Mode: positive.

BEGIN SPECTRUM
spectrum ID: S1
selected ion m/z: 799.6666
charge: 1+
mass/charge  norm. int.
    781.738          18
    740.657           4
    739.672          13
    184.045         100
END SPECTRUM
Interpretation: Ion formula probably C46H92N2O6P+. A better scan would help confirm this. RT 1380 s.

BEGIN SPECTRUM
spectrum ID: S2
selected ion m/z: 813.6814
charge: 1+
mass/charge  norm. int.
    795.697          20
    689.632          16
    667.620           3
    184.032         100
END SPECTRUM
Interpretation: Ion formula probably C47H94N2O6P+. A better scan would help confirm this. RT 1372 s.

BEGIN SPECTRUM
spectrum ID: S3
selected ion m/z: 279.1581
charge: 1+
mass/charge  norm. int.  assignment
    262.180           6
    149.023         100 C8H5O3+ (loss of C8H18O)
END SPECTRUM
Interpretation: C16H23O4+; most likely C16H22O4 as [M+H]+. No structure assigned. Likely class: Benzene and substituted derivatives. Estimated probability 0.77. RT 1399 s.
Structure candidates for C16H22O4 [M+H]+, most likely first: Dibutyl phthalate, CCCCOC(=O)c1ccccc1C(=O)OCCCC: 27% | Diisobutyl phthalate, CC(C)COC(=O)c1ccccc1C(=O)OCC(C)C: 5% | Octyl hydrogen phthalate, CCCCCCCCOC(=O)c1ccccc1C(=O)O: 5% | not listed: 63%

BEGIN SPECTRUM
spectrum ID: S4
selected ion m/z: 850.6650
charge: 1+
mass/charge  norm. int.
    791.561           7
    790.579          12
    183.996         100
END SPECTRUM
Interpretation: Ion formula probably C50H93NO7P+. A better scan would help confirm this. RT 1375 s.

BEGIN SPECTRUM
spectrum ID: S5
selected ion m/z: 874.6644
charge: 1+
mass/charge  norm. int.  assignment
    815.571          52
    814.662         100 C51H91O5P+•
    813.957          13
    690.603           3
    526.312           4
    184.001          19 C3H7NO6P+
END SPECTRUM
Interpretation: C52H93NO7P+; most likely C52H92NO7P as [M+H]+. No structure assigned. A better scan would help confirm this. Estimated probability 0.75. RT 1369 s.

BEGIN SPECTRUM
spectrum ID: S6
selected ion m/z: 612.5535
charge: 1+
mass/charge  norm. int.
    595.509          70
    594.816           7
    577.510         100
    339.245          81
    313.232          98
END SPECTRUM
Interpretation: Ion formula probably C37H74NO5+. A better scan would help confirm this. Some main peaks are unassigned, so the spectrum may be mixed. RT 1390 s.

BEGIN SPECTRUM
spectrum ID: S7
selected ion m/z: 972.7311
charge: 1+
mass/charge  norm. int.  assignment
    955.458           5
    954.699         100 C54H98O13+•
    936.927           3
    914.734           7
    912.724           6
    890.928           3
    887.801           7
    870.865           4
    846.637           3
    810.677           7 C48H92NO8+ (loss of C6H10O5)
    792.683           4
    648.600           7
    630.624          63
END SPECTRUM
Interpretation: Ion formula probably C54H102NO13+. Estimated probability 0.76. RT 1377 s.

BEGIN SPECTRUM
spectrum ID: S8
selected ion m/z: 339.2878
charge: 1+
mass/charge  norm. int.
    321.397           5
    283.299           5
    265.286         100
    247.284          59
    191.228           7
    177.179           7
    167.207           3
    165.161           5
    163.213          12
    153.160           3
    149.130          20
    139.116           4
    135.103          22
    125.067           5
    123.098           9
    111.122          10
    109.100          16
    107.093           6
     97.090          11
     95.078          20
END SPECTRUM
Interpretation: Ion formula probably C21H39O3+. A better scan would help confirm this. Some main peaks are unassigned, so the spectrum may be mixed. RT 1396 s.

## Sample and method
Organism: Homo sapiens
Instrument: LTQ Velos ETD
Clinical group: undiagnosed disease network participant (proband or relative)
Material: blood plasma
Method: LC-MS/MS lipidomics positive mode
Data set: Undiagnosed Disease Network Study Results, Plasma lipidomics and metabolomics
